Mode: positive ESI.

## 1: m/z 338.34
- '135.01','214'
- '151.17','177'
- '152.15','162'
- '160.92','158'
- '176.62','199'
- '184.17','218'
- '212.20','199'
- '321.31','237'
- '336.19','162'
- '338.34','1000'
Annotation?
Best ion formula, uncertain: C22H44NO+. This scan alone may not settle the call. Retention time: 8.5 min.

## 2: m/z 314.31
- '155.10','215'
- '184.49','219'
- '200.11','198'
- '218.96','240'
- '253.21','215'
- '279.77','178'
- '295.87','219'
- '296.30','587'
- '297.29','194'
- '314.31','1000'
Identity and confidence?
Best ion formula, uncertain: C19H40NO2+. This scan alone may not settle the call. Retention time: 5.8 min.

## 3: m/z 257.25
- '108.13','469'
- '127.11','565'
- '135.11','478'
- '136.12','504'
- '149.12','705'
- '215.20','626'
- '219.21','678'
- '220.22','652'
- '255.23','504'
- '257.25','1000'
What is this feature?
Best ion formula, uncertain: C16H33O2+. This scan alone may not settle the call. Retention time: 1.3 min.

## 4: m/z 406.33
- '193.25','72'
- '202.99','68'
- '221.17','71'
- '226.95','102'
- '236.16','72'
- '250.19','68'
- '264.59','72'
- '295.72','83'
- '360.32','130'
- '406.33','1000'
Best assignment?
Best ion formula, uncertain: C25H44NO3+. The call may need more than this one scan. Retention time: 7.9 min.

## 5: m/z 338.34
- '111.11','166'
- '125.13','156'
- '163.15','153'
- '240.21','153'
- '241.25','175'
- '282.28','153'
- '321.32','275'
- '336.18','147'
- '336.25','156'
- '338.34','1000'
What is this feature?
Best ion formula, uncertain: C22H44NO+. This scan alone may not settle the call. Retention time: 8.4 min.

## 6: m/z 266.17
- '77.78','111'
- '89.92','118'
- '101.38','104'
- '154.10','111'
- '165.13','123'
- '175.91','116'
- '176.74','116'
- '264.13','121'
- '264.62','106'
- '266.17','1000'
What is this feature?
Best ion formula, uncertain: C13H25NNaO3+. Another ion of the same compound would help confirm this. Retention time: 4.3 min.

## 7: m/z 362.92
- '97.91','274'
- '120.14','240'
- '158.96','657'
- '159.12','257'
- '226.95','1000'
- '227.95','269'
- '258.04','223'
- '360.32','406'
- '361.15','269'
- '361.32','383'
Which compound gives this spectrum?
Reads as inorganic or metal-containing ion. This scan alone may not settle the call. Retention time: 8.8 min.

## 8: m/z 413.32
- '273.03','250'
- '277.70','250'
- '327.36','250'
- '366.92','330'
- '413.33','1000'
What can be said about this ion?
Best ion formula, uncertain: C22H46NaO5+. Another ion of the same compound would help confirm this. Retention time: 7.6 min.

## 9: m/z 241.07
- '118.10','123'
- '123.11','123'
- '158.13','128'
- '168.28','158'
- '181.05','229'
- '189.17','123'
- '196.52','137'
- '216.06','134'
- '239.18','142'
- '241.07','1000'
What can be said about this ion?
Best ion formula, uncertain: C9H14NaO6+. This scan alone may not settle the call. Retention time: 3.2 min.

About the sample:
Sample origin: Homo sapiens
MS platform: maXis
Preparation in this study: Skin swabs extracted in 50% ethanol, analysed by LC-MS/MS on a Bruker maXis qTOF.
Material: facial skin swab
Time: day 10
Project: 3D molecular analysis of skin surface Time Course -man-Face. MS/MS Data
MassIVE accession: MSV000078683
